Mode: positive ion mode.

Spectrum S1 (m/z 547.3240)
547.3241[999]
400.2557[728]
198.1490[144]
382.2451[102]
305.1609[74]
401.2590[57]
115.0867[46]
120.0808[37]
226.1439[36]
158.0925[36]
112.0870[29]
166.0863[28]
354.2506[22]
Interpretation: Ion C27H43N6O6+, likely [M+H]+ of C27H42N6O6; structure open. RT 5.0 min.
Assigned peaks: 115.0867 = C5H11N2O+; 158.0925 = C6H12N3O2+; 198.1490 = C11H20NO2+; 226.1439 = C12H20NO3+; 305.1609 = C15H21N4O3+; 382.2451 = C18H32N5O4+; 400.2557 = C18H34N5O5+; 547.3241 = precursor

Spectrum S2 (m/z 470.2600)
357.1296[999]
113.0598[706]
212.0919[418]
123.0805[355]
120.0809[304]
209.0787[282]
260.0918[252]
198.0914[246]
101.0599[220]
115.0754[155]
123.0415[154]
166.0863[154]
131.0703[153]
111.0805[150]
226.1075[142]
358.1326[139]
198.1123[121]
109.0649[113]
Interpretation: Low-mass fragments fit 131.0703 C6H11O3+, 123.0805 C8H11O+, 115.0754 C6H11O2+, 113.0598 C6H9O2+, 111.0805 C7H11O+, 109.0649 C7H9O+, 101.0599 C5H9O2+. RT 5.0 min.

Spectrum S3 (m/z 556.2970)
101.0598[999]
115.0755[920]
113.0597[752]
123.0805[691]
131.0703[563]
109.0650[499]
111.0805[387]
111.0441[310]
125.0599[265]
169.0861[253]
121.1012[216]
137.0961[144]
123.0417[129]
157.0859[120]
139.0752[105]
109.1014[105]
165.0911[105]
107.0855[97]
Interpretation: Ranked ion formulas (unconfirmed): C24H46NO13+, score 0.88. The first would be C24H42O13 as [M+NH4]+. Assuming C24H46NO13+: fragment formulas: 169.0861 C9H13O3+, 165.0911 C10H13O2+, 157.0859 C8H13O3+, 139.0752 C8H11O2+, 137.0961 C9H13O+, 131.0703 C6H11O3+, 125.0599 C7H9O2+, 123.0805 C8H11O+, 121.1012 C9H13+, 115.0755 C6H11O2+, 113.0597 C6H9O2+, 111.0805 C7H11O+, 111.0441 C6H7O2+, 109.1014 C8H13+, 109.0650 C7H9O+, 107.0855 C8H11+, 101.0598 C5H9O2+. RT 5.0 min.

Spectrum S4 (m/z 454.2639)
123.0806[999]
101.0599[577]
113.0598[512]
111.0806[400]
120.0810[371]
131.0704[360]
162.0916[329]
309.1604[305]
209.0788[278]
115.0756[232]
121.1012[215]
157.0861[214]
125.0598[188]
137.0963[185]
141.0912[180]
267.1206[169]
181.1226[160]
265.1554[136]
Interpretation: Low-mass fragments fit 157.0861 C8H13O3+, 141.0912 C8H13O2+, 137.0963 C9H13O+, 131.0704 C6H11O3+, 125.0598 C7H9O2+, 123.0806 C8H11O+, 121.1012 C9H13+, 115.0756 C6H11O2+, 113.0598 C6H9O2+, 111.0806 C7H11O+, 101.0599 C5H9O2+. RT 5.1 min.

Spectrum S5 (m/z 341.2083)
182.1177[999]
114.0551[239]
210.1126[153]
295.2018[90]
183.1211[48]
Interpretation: Ion C17H29N2O5+, likely [M+H]+ of C17H28N2O5; structure open. Class: Carboxylic acids and derivatives. RT 5.1 min.
Assigned peaks: 114.0551 = C5H8NO2+; 182.1177 = C10H16NO2+; 210.1126 = C11H16NO3+; 295.2018 = C16H27N2O3+ (loss of CH2O2)

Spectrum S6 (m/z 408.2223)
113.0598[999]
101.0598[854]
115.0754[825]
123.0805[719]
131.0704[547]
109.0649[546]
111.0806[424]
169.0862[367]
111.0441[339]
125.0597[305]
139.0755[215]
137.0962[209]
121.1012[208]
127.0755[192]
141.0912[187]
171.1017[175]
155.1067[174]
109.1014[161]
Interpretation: Ion C18H34NO9+, likely [M+NH4]+ of C18H30O9; structure open. RT 5.3 min.
Assigned peaks: 101.0598 = C5H9O2+; 109.0649 = C7H9O+; 109.1014 = C8H13+; 111.0441 = C6H7O2+; 111.0806 = C7H11O+; 113.0598 = C6H9O2+; 115.0754 = C6H11O2+; 121.1012 = C9H13+; 123.0805 = C8H11O+; 125.0597 = C7H9O2+; 127.0755 = C7H11O2+; 131.0704 = C6H11O3+; 137.0962 = C9H13O+; 139.0755 = C8H11O2+; 141.0912 = C8H13O2+; 155.1067 = C9H15O2+; 169.0862 = C9H13O3+; 171.1017 = C9H15O3+

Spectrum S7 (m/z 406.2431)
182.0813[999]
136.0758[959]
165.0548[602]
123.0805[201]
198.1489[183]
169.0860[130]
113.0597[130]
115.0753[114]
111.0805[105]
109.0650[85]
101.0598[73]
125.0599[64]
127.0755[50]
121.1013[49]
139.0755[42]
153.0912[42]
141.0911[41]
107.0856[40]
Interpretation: Best ion formula, uncertain: C19H36NO8+. A better scan would help confirm this. RT 5.4 min.
Assigned peaks: 101.0598 = C5H9O2+; 107.0856 = C8H11+; 109.0650 = C7H9O+; 111.0805 = C7H11O+; 113.0597 = C6H9O2+; 115.0753 = C6H11O2+; 121.1013 = C9H13+; 123.0805 = C8H11O+; 125.0599 = C7H9O2+; 127.0755 = C7H11O2+; 139.0755 = C8H11O2+; 141.0911 = C8H13O2+; 153.0912 = C9H13O2+; 165.0548 = C9H9O3+; 169.0860 = C9H13O3+; 182.0813 = C9H12NO3+; 198.1489 = C11H20NO2+

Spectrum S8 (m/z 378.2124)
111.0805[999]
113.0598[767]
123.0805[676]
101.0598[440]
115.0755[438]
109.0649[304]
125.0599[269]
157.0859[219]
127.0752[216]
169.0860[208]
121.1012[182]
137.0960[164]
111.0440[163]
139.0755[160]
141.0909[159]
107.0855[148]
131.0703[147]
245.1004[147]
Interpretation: Best ion formula, uncertain: C17H32NO8+. RT 5.4 min.
Assigned peaks: 101.0598 = C5H9O2+; 107.0855 = C8H11+; 109.0649 = C7H9O+; 111.0440 = C6H7O2+; 111.0805 = C7H11O+; 113.0598 = C6H9O2+; 115.0755 = C6H11O2+; 121.1012 = C9H13+; 123.0805 = C8H11O+; 125.0599 = C7H9O2+; 127.0752 = C7H11O2+; 131.0703 = C6H11O3+; 137.0960 = C9H13O+; 139.0755 = C8H11O2+; 141.0909 = C8H13O2+; 157.0859 = C8H13O3+; 169.0860 = C9H13O3+

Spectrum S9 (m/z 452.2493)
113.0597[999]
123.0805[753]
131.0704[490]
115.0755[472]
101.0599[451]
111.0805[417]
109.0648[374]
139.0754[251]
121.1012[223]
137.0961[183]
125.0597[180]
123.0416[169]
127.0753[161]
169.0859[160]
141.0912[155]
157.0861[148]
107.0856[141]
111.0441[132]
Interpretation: Best ion formula, uncertain: C20H38NO10+. RT 5.4 min.
Assigned peaks: 101.0599 = C5H9O2+; 107.0856 = C8H11+; 109.0648 = C7H9O+; 111.0441 = C6H7O2+; 111.0805 = C7H11O+; 113.0597 = C6H9O2+; 115.0755 = C6H11O2+; 121.1012 = C9H13+; 123.0805 = C8H11O+; 125.0597 = C7H9O2+; 127.0753 = C7H11O2+; 131.0704 = C6H11O3+; 137.0961 = C9H13O+; 139.0754 = C8H11O2+; 141.0912 = C8H13O2+; 157.0861 = C8H13O3+; 169.0859 = C9H13O3+

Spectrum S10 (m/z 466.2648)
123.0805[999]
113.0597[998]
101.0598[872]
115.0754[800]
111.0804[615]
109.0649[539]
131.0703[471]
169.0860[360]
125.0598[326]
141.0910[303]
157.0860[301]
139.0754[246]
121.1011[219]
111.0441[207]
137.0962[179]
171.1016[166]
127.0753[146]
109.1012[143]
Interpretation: Ion C21H40NO10+, likely [M+NH4]+ of C21H36O10; structure open. RT 5.4 min.
Assigned peaks: 101.0598 = C5H9O2+; 109.0649 = C7H9O+; 109.1012 = C8H13+; 111.0441 = C6H7O2+; 111.0804 = C7H11O+; 113.0597 = C6H9O2+; 115.0754 = C6H11O2+; 121.1011 = C9H13+; 123.0805 = C8H11O+; 125.0598 = C7H9O2+; 127.0753 = C7H11O2+; 131.0703 = C6H11O3+; 137.0962 = C9H13O+; 139.0754 = C8H11O2+; 141.0910 = C8H13O2+; 157.0860 = C8H13O3+; 169.0860 = C9H13O3+; 171.1016 = C9H15O3+

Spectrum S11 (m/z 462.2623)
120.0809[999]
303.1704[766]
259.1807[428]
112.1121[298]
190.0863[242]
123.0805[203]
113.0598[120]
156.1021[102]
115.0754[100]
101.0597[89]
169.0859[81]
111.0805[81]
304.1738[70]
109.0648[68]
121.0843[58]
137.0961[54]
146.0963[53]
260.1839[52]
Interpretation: Ion C24H36N3O6+, likely [M+H]+ of C24H35N3O6; structure open. Class: Carboxylic acids and derivatives. RT 5.5 min.
Assigned peaks: 101.0597 = C5H9O2+; 109.0648 = C7H9O+; 111.0805 = C7H11O+; 112.1121 = C7H14N+; 113.0598 = C6H9O2+; 115.0754 = C6H11O2+; 123.0805 = C8H11O+; 137.0961 = C9H13O+; 146.0963 = C10H12N+; 156.1021 = C8H14NO2+; 169.0859 = C9H13O3+; 190.0863 = C11H12NO2+; 259.1807 = C16H23N2O+; 303.1704 = C17H23N2O3+

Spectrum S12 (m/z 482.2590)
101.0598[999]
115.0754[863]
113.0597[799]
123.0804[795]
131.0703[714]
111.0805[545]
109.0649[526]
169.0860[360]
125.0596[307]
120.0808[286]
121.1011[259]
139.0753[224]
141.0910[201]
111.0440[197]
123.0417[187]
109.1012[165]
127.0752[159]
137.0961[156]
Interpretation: Ranked ion formulas (unconfirmed): C21H40NO11+, score 0.81. The first would be C21H36O11 as [M+NH4]+. Assuming C21H40NO11+: assigned ions: 169.0860 C9H13O3+, 141.0910 C8H13O2+, 139.0753 C8H11O2+, 137.0961 C9H13O+, 131.0703 C6H11O3+, 127.0752 C7H11O2+, 125.0596 C7H9O2+, 123.0804 C8H11O+, 121.1011 C9H13+, 115.0754 C6H11O2+, 113.0597 C6H9O2+, 111.0805 C7H11O+, 111.0440 C6H7O2+, 109.1012 C8H13+, 109.0649 C7H9O+, 101.0598 C5H9O2+. RT 5.5 min.

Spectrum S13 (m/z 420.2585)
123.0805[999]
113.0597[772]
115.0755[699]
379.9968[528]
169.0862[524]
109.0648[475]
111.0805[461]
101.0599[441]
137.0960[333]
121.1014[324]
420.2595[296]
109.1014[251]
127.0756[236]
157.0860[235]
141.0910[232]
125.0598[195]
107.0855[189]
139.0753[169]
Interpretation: Ion C20H38NO8+, likely [M+NH4]+ of C20H34O8; structure open. RT 5.5 min.
Assigned peaks: 101.0599 = C5H9O2+; 107.0855 = C8H11+; 109.0648 = C7H9O+; 109.1014 = C8H13+; 111.0805 = C7H11O+; 113.0597 = C6H9O2+; 115.0755 = C6H11O2+; 121.1014 = C9H13+; 123.0805 = C8H11O+; 125.0598 = C7H9O2+; 127.0756 = C7H11O2+; 137.0960 = C9H13O+; 139.0753 = C8H11O2+; 141.0910 = C8H13O2+; 157.0860 = C8H13O3+; 169.0862 = C9H13O3+; 420.2595 = precursor

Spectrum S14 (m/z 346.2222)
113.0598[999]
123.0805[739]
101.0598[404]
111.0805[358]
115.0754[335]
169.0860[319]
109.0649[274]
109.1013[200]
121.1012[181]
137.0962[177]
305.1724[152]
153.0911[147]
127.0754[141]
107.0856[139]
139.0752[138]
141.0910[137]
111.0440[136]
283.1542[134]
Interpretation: Best ion formula, uncertain: C17H32NO6+. The call may need more than this one scan. RT 5.6 min.
Assigned peaks: 101.0598 = C5H9O2+; 107.0856 = C8H11+; 109.0649 = C7H9O+; 109.1013 = C8H13+; 111.0440 = C6H7O2+; 111.0805 = C7H11O+; 113.0598 = C6H9O2+; 115.0754 = C6H11O2+; 121.1012 = C9H13+; 123.0805 = C8H11O+; 127.0754 = C7H11O2+; 137.0962 = C9H13O+; 139.0752 = C8H11O2+; 141.0910 = C8H13O2+; 153.0911 = C9H13O2+; 169.0860 = C9H13O3+; 283.1542 = C15H23O5+ (loss of C2H9NO)

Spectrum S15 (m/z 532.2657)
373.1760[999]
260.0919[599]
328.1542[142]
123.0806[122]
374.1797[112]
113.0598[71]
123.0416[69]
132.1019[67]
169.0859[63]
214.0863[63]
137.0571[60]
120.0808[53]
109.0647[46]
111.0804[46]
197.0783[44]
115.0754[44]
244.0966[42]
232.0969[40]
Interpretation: Low-mass fragments fit 132.1019 C6H14NO2+, 123.0806 C8H11O+, 113.0598 C6H9O2+. RT 5.7 min.

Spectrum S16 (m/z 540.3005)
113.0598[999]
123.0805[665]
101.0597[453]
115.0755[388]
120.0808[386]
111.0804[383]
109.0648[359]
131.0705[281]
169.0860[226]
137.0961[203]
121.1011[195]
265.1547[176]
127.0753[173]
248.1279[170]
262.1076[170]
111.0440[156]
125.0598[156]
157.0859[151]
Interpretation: Best ion formula, uncertain: C24H46NO12+. RT 5.7 min.
Assigned peaks: 101.0597 = C5H9O2+; 109.0648 = C7H9O+; 111.0440 = C6H7O2+; 111.0804 = C7H11O+; 113.0598 = C6H9O2+; 115.0755 = C6H11O2+; 121.1011 = C9H13+; 123.0805 = C8H11O+; 125.0598 = C7H9O2+; 127.0753 = C7H11O2+; 131.0705 = C6H11O3+; 137.0961 = C9H13O+; 157.0859 = C8H13O3+; 169.0860 = C9H13O3+; 248.1279 = C14H18NO3+; 262.1076 = C14H16NO4+

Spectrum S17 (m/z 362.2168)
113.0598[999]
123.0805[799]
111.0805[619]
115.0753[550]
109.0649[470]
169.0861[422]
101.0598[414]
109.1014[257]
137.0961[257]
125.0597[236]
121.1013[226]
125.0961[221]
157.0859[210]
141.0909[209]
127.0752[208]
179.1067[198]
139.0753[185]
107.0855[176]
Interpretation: Ion C17H32NO7+, likely [M+NH4]+ of C17H28O7; structure open. RT 5.7 min.
Assigned peaks: 101.0598 = C5H9O2+; 107.0855 = C8H11+; 109.0649 = C7H9O+; 109.1014 = C8H13+; 111.0805 = C7H11O+; 113.0598 = C6H9O2+; 115.0753 = C6H11O2+; 121.1013 = C9H13+; 123.0805 = C8H11O+; 125.0597 = C7H9O2+; 125.0961 = C8H13O+; 127.0752 = C7H11O2+; 137.0961 = C9H13O+; 139.0753 = C8H11O2+; 141.0909 = C8H13O2+; 157.0859 = C8H13O3+; 169.0861 = C9H13O3+; 179.1067 = C11H15O2+

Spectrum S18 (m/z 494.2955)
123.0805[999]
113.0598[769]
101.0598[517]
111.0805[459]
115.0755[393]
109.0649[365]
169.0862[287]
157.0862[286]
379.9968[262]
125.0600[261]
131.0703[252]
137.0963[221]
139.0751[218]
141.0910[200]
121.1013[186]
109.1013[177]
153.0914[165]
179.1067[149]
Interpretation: Ion C23H44NO10+, likely [M+NH4]+ of C23H40O10; structure open. RT 5.7 min.
Assigned peaks: 101.0598 = C5H9O2+; 109.0649 = C7H9O+; 109.1013 = C8H13+; 111.0805 = C7H11O+; 113.0598 = C6H9O2+; 115.0755 = C6H11O2+; 121.1013 = C9H13+; 123.0805 = C8H11O+; 125.0600 = C7H9O2+; 131.0703 = C6H11O3+; 137.0963 = C9H13O+; 139.0751 = C8H11O2+; 141.0910 = C8H13O2+; 153.0914 = C9H13O2+; 157.0862 = C8H13O3+; 169.0862 = C9H13O3+; 179.1067 = C11H15O2+

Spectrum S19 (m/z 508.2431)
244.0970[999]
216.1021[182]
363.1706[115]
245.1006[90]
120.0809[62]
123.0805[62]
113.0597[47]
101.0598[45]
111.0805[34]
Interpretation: Low-mass fragments fit 123.0805 C8H11O+. RT 5.9 min.

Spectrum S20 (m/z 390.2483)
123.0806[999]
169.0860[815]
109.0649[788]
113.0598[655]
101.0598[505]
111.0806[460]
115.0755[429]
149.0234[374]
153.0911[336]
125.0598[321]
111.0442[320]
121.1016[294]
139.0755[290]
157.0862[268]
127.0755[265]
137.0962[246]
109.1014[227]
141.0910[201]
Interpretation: Ion C19H36NO7+, likely [M+NH4]+ of C19H32O7; structure open. RT 5.9 min.
Assigned peaks: 101.0598 = C5H9O2+; 109.0649 = C7H9O+; 109.1014 = C8H13+; 111.0442 = C6H7O2+; 111.0806 = C7H11O+; 113.0598 = C6H9O2+; 115.0755 = C6H11O2+; 121.1016 = C9H13+; 123.0806 = C8H11O+; 125.0598 = C7H9O2+; 127.0755 = C7H11O2+; 137.0962 = C9H13O+; 139.0755 = C8H11O2+; 141.0910 = C8H13O2+; 149.0234 = C8H5O3+; 153.0911 = C9H13O2+; 157.0862 = C8H13O3+; 169.0860 = C9H13O3+

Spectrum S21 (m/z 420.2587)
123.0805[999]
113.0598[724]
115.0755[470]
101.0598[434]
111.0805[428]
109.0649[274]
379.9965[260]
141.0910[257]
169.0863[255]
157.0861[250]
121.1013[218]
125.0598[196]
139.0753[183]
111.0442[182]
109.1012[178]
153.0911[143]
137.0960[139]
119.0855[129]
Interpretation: Ion C20H38NO8+, likely [M+NH4]+ of C20H34O8; structure open. RT 6.0 min.
Assigned peaks: 101.0598 = C5H9O2+; 109.0649 = C7H9O+; 109.1012 = C8H13+; 111.0442 = C6H7O2+; 111.0805 = C7H11O+; 113.0598 = C6H9O2+; 115.0755 = C6H11O2+; 119.0855 = C9H11+; 121.1013 = C9H13+; 123.0805 = C8H11O+; 125.0598 = C7H9O2+; 137.0960 = C9H13O+; 139.0753 = C8H11O2+; 141.0910 = C8H13O2+; 153.0911 = C9H13O2+; 157.0861 = C8H13O3+; 169.0863 = C9H13O3+

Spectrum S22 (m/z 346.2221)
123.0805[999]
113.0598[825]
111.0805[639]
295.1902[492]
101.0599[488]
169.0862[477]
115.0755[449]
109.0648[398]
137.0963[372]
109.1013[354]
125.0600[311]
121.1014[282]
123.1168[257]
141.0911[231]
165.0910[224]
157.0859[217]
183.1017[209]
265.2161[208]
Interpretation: Best ion formula, uncertain: C17H32NO6+. The call may need more than this one scan. RT 6.0 min.
Assigned peaks: 101.0599 = C5H9O2+; 109.0648 = C7H9O+; 109.1013 = C8H13+; 111.0805 = C7H11O+; 113.0598 = C6H9O2+; 115.0755 = C6H11O2+; 121.1014 = C9H13+; 123.0805 = C8H11O+; 123.1168 = C9H15+; 125.0600 = C7H9O2+; 137.0963 = C9H13O+; 141.0911 = C8H13O2+; 157.0859 = C8H13O3+; 165.0910 = C10H13O2+; 169.0862 = C9H13O3+; 183.1017 = C10H15O3+

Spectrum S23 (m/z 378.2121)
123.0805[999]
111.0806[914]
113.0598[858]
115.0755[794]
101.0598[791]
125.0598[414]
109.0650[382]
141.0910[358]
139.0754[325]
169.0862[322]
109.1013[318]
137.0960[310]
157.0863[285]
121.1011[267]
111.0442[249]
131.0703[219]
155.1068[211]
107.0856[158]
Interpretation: Best ion formula, uncertain: C17H32NO8+. RT 6.1 min.
Assigned peaks: 101.0598 = C5H9O2+; 107.0856 = C8H11+; 109.0650 = C7H9O+; 109.1013 = C8H13+; 111.0442 = C6H7O2+; 111.0806 = C7H11O+; 113.0598 = C6H9O2+; 115.0755 = C6H11O2+; 121.1011 = C9H13+; 123.0805 = C8H11O+; 125.0598 = C7H9O2+; 131.0703 = C6H11O3+; 137.0960 = C9H13O+; 139.0754 = C8H11O2+; 141.0910 = C8H13O2+; 155.1068 = C9H15O2+; 157.0863 = C8H13O3+; 169.0862 = C9H13O3+

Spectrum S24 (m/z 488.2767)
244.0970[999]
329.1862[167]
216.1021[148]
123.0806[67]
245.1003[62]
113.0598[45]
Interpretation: Low-mass fragments fit 123.0806 C8H11O+. Ranked ion formulas (unconfirmed): C22H44NNaO7P+, score 0.22. RT 6.1 min.

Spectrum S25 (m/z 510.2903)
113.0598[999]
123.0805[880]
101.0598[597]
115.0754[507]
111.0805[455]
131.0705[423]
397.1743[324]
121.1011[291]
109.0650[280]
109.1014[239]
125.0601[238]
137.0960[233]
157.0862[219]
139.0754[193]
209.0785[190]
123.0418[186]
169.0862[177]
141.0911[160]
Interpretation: Best ion formula, uncertain: C23H44NO11+. Another ion of the same compound would help confirm this. RT 6.2 min.
Assigned peaks: 101.0598 = C5H9O2+; 109.0650 = C7H9O+; 109.1014 = C8H13+; 111.0805 = C7H11O+; 113.0598 = C6H9O2+; 115.0754 = C6H11O2+; 121.1011 = C9H13+; 123.0805 = C8H11O+; 125.0601 = C7H9O2+; 131.0705 = C6H11O3+; 137.0960 = C9H13O+; 139.0754 = C8H11O2+; 141.0911 = C8H13O2+; 157.0862 = C8H13O3+; 169.0862 = C9H13O3+

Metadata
Sample origin: Mitsuaria sp. BK037
Mass spectrometer: Q Exactive
Preparation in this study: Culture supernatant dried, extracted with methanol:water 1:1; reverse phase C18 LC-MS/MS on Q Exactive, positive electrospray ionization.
Strain: Mitsuaria sp. BK037
Method: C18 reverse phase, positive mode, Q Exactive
Material: culture supernatant
Extract: methanol-water (1:1)
Medium: R2A
Project: Populus trees 153 microbial isolates
